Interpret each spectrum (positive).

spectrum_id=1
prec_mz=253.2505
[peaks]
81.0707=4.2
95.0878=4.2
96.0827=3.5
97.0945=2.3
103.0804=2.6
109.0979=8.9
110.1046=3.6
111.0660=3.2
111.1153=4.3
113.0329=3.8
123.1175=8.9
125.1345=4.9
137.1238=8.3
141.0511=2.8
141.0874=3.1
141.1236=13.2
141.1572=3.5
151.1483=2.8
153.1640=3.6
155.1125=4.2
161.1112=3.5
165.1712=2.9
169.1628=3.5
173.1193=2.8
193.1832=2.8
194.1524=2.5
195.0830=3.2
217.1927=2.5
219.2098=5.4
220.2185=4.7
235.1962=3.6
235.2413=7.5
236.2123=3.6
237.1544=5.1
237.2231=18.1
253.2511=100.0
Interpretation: Neutral losses: H2O to 235.2413. Low-mass fragments fit 153.1640 C11H21+, 123.1175 C9H15+, 111.1153 C8H15+, 81.0707 C6H9+. tR 6.7 min.

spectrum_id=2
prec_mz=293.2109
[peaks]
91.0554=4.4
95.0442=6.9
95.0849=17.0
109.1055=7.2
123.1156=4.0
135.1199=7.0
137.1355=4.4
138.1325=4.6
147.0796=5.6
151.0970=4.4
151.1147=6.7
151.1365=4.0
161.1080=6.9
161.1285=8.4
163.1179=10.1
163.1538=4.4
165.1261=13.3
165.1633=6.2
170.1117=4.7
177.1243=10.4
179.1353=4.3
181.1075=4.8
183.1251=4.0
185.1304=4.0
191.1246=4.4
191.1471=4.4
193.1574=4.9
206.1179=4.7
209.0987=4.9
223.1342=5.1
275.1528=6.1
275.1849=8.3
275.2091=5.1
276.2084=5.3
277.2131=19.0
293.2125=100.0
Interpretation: Best ion formula, uncertain: C18H29O3+. tR 6.8 min.

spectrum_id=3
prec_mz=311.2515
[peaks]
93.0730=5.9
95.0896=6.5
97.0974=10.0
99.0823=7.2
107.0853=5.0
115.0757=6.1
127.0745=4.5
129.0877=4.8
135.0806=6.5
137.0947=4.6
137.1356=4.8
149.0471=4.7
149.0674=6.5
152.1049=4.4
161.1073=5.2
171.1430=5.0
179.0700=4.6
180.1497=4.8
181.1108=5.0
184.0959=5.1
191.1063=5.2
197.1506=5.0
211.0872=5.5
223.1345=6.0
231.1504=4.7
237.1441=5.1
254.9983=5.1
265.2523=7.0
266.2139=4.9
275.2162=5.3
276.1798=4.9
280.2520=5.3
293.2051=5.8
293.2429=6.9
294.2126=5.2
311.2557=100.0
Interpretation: Best ion formula, uncertain: C17H36NaO3+. This ion alone may not settle the call. tR 6.9 min.

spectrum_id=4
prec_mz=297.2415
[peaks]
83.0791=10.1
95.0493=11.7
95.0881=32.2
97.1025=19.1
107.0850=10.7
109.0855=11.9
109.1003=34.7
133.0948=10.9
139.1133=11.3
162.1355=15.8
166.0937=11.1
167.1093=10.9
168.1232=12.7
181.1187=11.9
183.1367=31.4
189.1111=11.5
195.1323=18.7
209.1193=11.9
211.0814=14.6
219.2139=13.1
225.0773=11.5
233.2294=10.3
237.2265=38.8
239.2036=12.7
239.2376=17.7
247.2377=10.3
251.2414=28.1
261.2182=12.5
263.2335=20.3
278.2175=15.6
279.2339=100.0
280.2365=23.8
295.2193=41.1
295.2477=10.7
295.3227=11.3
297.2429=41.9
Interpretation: Composition C18H33O3+; not identified further. Some main peaks are unassigned, so the spectrum may be mixed. tR 6.9 min.

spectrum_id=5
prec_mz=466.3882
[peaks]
127.1414=5.8
130.8813=5.9
152.1059=6.8 <C9H14NO+>
156.1400=25.1 <C9H18NO+>
159.0854=7.6
164.1512=5.8
165.1236=6.8
183.2051=6.0
184.0981=11.1 <C9H14NO3+>
184.1343=100.0 <C10H18NO2+>
185.1303=8.3 <C14H17+>
187.1316=5.9 <C10H19O3+>
189.1098=9.6
190.0901=7.7
197.1666=5.7
207.1206=7.6
213.1548=9.0
217.0304=6.6
221.1290=6.0
223.1369=5.9
227.2191=7.0
264.1202=8.4
275.2057=5.8
277.2158=13.3 <C18H29O2+>
280.2559=8.4
293.2112=18.1 <C18H29O3+>
299.0533=8.3
318.2183=5.9
351.2469=6.7
420.3835=10.6 <C27H50NO2+>
428.3450=6.1
447.3447=10.3
449.3427=6.0
464.2430=5.5
464.3540=15.3
466.3927=94.8 <C28H52NO4+ precursor>
Interpretation: Best ion formula, uncertain: C28H52NO4+. tR 7.0 min.

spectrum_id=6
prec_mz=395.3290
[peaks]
81.0696=3.1 <C6H9+>
97.1016=3.3 <C7H13+>
116.1065=4.1
125.1314=32.6 <C9H17+>
143.0848=3.3 <C11H11+>
169.0938=4.6
173.1365=3.9
177.1640=4.7 <C13H21+>
187.1480=3.4 <C14H19+>
195.1134=5.5
199.1453=5.9
211.1496=8.5 <C16H19+>
213.1581=5.1
223.1567=3.2
225.1651=5.2 <C17H21+>
239.1741=4.3
241.1550=3.8
251.1750=8.8
252.1784=3.1
253.1935=11.0 <C19H25+>
265.2549=3.1 <C18H33O+>
269.1922=6.2 <C19H25O+>
271.2073=7.0 <C19H27O+>
282.2767=3.5
283.2299=3.6
293.2327=3.5
307.2396=4.2 <C23H31+>
311.2387=9.2 <C22H31O+>
325.2600=4.8
375.2898=3.2
377.2353=3.5
377.3201=17.7 <C28H41+>
378.3252=4.5
380.3521=8.7
393.3022=4.9
395.3275=100.0 <C28H43O+ precursor>
Interpretation: Best ion formula, uncertain: C28H43O+. tR 7.0 min.
Ranked candidates for C28H42O [M+H]+: dehydroergosterol, CC(C)C(C)C=CC(C)C1CCC2C3=CC=C4CC(O)CCC4(C)C3=CCC21C, p=18%; CC(C)C(C)C=CC(C)C1CCC2C3=CC(O)C45CC4CCC5(C)C3=CCC21C, p=8%; CC(C)C(C)C=CC(C)C1CC=C2C3=C(CCC21C)C1(C)CCC(O)CC1=CC3, p=7%; other, p=67%

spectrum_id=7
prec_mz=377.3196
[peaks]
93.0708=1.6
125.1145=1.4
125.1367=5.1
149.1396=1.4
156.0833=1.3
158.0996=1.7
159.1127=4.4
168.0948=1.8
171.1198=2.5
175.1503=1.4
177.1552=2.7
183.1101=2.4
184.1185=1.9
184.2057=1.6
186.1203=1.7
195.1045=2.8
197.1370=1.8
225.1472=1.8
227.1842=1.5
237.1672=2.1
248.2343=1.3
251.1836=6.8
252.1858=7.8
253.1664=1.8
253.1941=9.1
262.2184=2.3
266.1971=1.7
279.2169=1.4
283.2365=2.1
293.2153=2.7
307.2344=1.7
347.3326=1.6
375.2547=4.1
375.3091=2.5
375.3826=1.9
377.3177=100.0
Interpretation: Best ion formula, uncertain: C28H41+. This ion alone may not settle the call. tR 7.0 min.

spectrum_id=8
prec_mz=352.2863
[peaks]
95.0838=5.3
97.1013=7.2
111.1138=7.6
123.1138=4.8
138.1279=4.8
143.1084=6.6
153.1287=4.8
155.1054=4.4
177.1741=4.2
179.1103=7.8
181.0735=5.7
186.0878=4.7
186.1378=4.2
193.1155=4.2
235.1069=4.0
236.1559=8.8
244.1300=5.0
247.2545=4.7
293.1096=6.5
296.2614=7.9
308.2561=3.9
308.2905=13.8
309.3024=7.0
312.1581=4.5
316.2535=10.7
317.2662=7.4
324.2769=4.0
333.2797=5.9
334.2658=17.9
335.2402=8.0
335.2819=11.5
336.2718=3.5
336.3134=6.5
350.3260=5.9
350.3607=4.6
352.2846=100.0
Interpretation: Low-mass fragments fit 143.1084 C8H15O2+, 97.1013 C7H13+. tR 7.1 min.

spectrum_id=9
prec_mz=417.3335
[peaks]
95.0874=6.8
111.1167=8.1 <C8H15+>
113.0994=7.2
121.0679=9.7
145.0557=7.6
151.1331=7.2
161.0967=11.4 <C11H13O+>
175.1150=7.0
177.1315=7.1
191.1007=21.6
191.1362=8.2
197.1594=7.6
219.2041=21.0
223.0606=6.6
233.1646=6.7
236.1494=13.0
241.1643=9.5
259.1656=8.0
263.1949=7.1
263.2183=8.4
269.1938=7.6
287.1986=12.5 <C19H27O2+>
299.1315=8.7
299.2649=8.0
333.3373=7.8
338.2548=7.0
354.3291=8.4
381.3063=12.9
397.2862=8.4
399.2541=11.5
399.2884=22.7
399.3217=100.0 <C27H43O2+>
400.2762=6.7
400.3290=36.4
415.2907=14.6
415.3280=7.3
Interpretation: Best ion formula, uncertain: C27H45O3+. tR 7.2 min.

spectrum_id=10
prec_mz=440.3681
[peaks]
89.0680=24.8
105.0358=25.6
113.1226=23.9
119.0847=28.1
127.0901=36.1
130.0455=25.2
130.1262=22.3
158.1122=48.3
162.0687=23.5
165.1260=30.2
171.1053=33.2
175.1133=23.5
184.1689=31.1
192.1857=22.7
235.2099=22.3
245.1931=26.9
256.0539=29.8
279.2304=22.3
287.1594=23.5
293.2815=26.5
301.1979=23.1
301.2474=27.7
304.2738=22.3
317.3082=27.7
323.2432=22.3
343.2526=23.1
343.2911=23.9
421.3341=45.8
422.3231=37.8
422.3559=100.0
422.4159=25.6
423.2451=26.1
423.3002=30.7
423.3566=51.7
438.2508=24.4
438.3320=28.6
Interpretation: Neutral losses: H2O to 422.3559. tR 7.2 min.

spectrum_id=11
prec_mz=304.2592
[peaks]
81.0716=3.8 <C6H9+>
95.0841=4.1
111.0714=4.7
197.2242=4.7 <C14H29+>
200.1435=3.2
201.1522=3.1
203.1421=3.1 <C12H20NaO+>
287.2361=5.8 <C18H32NaO+>
304.2601=100.0 <C18H35NNaO+ precursor>
Interpretation: Tentatively the lipid FA 18:1 amide (C18H35NO, [M+Na]+). This ion alone may not settle the call. tR 7.2 min.

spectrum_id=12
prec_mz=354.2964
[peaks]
95.0746=4.2
95.0893=4.2
99.0823=2.8
116.0360=3.4 <C4H6NO3+>
116.0706=43.4 <C5H10NO2+>
163.1004=2.7
165.1659=3.2
197.0536=4.0
212.1807=4.0
213.1306=3.3
215.1117=2.8
223.1360=2.5
225.1534=2.7
230.1308=3.6
263.2463=1.7
265.2278=5.8
265.2554=9.7 <C18H33O+>
271.1875=2.2
299.2004=3.0
308.2578=1.9 <C19H34NO2+>
308.2891=3.0
313.2419=1.7
313.2884=2.5
316.2458=2.7
317.2124=2.6
331.2858=2.1
332.3051=3.9
335.2087=3.7
335.2290=3.1
336.2839=1.5
338.3487=3.9
349.3155=4.1
352.2473=4.8
352.2865=4.3
352.3565=2.2
354.3016=100.0 <C21H40NO3+ precursor>
Interpretation: Ion C21H40NO3+, likely [M+H]+ of C21H39NO3; structure open. A better scan would help confirm this. tR 7.3 min.

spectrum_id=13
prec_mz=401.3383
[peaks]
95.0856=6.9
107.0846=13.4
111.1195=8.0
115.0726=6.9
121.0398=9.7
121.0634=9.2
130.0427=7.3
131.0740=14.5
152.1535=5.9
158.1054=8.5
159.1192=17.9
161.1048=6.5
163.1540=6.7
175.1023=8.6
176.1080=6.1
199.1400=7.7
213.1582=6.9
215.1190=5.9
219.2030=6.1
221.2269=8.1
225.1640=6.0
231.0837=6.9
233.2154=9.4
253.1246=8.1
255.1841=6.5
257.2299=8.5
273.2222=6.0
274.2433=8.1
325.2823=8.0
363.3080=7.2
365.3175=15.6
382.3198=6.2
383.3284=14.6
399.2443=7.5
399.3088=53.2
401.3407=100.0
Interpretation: Best ion formula, uncertain: C27H45O2+. tR 7.5 min.

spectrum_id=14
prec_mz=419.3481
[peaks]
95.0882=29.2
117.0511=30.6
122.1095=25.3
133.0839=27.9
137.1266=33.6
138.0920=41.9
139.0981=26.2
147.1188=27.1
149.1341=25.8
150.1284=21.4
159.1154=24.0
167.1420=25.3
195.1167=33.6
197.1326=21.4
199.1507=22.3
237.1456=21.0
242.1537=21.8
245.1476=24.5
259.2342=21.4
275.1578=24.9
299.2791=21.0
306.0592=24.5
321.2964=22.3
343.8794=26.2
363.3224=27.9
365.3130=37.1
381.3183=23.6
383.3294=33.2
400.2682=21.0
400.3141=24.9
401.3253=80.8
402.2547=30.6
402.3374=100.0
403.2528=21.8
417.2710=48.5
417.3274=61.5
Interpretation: Neutral losses: 2 H2O to 383.3294. Low-mass fragments fit 150.1284 C10H16N+, 149.1341 C11H17+. tR 7.5 min.

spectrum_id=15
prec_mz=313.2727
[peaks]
97.1001=8.2 <C7H13+>
109.1024=7.0 <C8H13+>
111.1184=3.1
125.1348=3.5
126.1000=3.1
135.1194=2.7
137.1344=2.9
141.1277=3.5
149.0584=40.3
150.0979=2.9
153.1605=3.9
161.1248=3.1
166.1300=2.8
169.1209=2.9
169.1627=4.7
181.1171=2.9
183.1773=2.9
217.1594=2.7
231.1780=3.4
239.2224=3.1
245.2308=3.3
252.2688=2.7
253.2206=3.2
263.2342=10.8 <C18H31O+>
264.2374=5.8
281.2229=4.6
281.2469=6.8 <C18H33O2+>
294.2151=5.4
295.2454=3.0
299.1124=3.1
299.1950=4.6
299.2580=100.0 <C18H35O3+>
300.2618=11.4
311.2453=3.0
311.3138=4.8
313.2754=13.0 <C19H37O3+ precursor>
Interpretation: Best ion formula, uncertain: C19H37O3+. tR 7.5 min.

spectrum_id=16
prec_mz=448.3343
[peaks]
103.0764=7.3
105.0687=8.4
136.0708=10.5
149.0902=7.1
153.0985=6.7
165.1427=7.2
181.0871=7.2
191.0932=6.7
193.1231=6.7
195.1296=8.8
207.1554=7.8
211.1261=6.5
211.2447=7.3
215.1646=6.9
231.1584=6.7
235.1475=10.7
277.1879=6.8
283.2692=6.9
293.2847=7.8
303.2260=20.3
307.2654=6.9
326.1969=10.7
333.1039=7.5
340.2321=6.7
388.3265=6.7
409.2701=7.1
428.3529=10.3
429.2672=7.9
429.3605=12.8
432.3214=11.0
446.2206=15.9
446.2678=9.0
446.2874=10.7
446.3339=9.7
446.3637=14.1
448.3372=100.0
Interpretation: Composition C25H47NNaO4+; not identified further. This ion alone may not settle the call. tR 7.6 min.

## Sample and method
Source given for the study: environmental samples
Instrument: maXis
Setting: temperate forest facility
Method: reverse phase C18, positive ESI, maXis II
Material: soil swab near human cadaver
Treatment: cadaver decomposition
Project: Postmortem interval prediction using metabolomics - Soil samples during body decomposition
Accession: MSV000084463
